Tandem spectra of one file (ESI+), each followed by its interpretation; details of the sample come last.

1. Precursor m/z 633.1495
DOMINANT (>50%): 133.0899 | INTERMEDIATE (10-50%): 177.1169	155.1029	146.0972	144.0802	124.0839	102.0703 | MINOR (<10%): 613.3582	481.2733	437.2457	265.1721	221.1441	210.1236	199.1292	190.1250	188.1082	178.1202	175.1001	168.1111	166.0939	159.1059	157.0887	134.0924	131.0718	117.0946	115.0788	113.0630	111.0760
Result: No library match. No formula scored well. Small ions: 144.0802 C10H10N+. RT 6.0 min.

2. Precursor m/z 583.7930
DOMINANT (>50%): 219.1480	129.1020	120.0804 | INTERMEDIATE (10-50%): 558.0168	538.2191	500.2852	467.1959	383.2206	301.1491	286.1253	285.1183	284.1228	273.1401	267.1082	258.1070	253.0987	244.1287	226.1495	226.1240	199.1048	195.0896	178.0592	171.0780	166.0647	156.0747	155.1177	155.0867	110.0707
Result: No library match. No formula scored well. Small ions: 120.0804 C8H10N+. Possible markers: 120.0804 (phenylalanine immonium). RT 4.1 min.

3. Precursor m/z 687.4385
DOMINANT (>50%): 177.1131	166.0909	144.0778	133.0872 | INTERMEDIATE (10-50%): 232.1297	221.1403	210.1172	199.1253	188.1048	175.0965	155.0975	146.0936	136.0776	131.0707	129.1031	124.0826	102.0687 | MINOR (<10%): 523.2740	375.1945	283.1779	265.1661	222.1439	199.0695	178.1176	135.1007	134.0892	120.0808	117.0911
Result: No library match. No formula scored well. Small ions: 135.1007 C6H15O3+, 129.1031 C6H13N2O+, 120.0808 C8H10N+. RT 5.2 min.

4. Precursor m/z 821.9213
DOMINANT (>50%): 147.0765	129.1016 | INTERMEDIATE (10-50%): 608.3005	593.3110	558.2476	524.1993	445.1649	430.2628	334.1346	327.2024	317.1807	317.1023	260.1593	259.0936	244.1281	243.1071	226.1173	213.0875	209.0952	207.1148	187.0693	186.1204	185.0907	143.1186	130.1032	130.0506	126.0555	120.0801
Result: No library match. No formula scored well. Small ions: 143.1186 C7H15N2O+, 126.0555 C6H8NO2+, 120.0801 C8H10N+. Possible markers: 120.0801 (phenylalanine immonium). RT 3.8 min.

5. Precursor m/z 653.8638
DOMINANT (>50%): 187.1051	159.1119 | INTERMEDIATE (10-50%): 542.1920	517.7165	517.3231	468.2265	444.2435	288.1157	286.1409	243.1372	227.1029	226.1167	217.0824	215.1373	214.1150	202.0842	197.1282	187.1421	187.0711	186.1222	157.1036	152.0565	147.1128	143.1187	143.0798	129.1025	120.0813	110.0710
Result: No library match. No formula scored well. Small ions: 143.1187 C7H15N2O+, 129.1025 C6H13N2O+, 120.0813 C8H10N+. Possible markers: 120.0813 (phenylalanine immonium). RT 3.9 min.

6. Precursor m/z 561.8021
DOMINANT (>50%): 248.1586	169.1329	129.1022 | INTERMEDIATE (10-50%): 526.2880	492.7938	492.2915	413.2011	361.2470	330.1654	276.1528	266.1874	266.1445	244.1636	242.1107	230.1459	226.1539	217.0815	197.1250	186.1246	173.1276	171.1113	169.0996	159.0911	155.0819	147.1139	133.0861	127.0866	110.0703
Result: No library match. No formula scored well. RT 3.8 min.

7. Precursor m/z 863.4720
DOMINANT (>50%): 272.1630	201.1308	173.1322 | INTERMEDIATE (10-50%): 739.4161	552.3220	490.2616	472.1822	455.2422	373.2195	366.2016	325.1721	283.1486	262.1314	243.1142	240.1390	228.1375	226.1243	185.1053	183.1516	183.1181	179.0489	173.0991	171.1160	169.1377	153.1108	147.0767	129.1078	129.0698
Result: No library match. No formula scored well. Small ions: 173.1322 C13H17+, 129.0698 C10H9+. RT 4.3 min.

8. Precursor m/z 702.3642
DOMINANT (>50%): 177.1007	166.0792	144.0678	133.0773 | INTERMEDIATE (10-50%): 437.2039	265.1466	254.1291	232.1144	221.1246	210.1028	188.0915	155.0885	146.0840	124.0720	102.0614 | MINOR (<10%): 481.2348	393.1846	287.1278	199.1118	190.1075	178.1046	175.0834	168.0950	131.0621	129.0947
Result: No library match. No formula scored well. RT 5.7 min.

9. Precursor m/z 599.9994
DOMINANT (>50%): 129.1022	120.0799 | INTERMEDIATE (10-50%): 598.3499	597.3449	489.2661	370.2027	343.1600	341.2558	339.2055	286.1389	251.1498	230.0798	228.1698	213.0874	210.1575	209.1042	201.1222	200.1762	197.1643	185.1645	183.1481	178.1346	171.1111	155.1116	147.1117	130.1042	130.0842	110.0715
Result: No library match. No formula scored well. Small ions: 147.1117 C6H15N2O2+. RT 4.5 min.

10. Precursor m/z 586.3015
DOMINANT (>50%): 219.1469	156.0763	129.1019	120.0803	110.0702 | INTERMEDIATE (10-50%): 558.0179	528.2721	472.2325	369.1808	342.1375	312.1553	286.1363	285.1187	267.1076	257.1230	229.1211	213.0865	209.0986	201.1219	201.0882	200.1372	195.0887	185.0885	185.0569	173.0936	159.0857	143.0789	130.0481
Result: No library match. No formula scored well. Small ions: 120.0803 C8H10N+. Possible markers: 120.0803 (phenylalanine immonium). RT 4.1 min.

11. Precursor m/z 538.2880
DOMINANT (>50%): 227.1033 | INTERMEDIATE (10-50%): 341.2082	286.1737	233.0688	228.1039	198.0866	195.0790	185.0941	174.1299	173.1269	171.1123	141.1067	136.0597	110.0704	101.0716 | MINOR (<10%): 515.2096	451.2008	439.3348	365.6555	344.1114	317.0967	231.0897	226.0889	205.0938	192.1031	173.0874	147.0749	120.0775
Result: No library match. No formula scored well. Small ions: 147.0749 C5H11N2O3+, 101.0716 C4H9N2O+. RT 3.2 min.

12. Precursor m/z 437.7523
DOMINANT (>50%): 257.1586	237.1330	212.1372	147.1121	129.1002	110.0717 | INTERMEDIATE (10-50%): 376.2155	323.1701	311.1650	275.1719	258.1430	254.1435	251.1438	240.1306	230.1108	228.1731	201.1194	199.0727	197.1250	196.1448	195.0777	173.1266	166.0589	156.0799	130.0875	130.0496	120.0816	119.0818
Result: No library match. No formula scored well. Small ions: 130.0496 C5H8NO3+, 120.0816 C8H10N+. Possible markers: 120.0816 (phenylalanine immonium). RT 2.9 min.

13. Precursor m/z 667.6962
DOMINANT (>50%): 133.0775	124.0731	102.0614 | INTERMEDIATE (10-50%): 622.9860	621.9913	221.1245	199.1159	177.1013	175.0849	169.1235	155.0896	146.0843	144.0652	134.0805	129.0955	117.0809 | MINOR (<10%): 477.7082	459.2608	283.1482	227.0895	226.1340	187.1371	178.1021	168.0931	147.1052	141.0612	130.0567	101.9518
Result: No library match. No formula scored well. Small ions: 144.0652 C6H10NO3+. RT 5.7 min.

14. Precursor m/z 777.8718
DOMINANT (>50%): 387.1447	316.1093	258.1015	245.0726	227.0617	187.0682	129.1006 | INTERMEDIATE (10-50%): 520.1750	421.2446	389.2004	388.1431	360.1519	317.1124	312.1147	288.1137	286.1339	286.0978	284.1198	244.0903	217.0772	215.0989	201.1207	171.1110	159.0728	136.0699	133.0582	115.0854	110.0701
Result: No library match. No formula scored well. Small ions: 115.0854 C5H11N2O+. RT 3.8 min.

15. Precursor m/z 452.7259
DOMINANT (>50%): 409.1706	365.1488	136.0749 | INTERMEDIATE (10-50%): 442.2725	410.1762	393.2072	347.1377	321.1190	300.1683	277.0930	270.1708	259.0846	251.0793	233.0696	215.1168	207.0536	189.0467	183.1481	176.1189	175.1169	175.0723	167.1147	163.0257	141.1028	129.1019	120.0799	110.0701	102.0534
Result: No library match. No formula scored well. Small ions: 141.1028 C7H13N2O+, 102.0534 C4H8NO2+. RT 3.0 min.

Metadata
Organism: Homo sapiens
Instrument: maXis
Preparation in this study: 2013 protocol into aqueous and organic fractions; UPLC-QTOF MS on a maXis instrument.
Method: aqueous extract, maXis
Material: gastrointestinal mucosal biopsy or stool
Dataset: Human dataset
Keywords: Human, Gastrointestinal tract
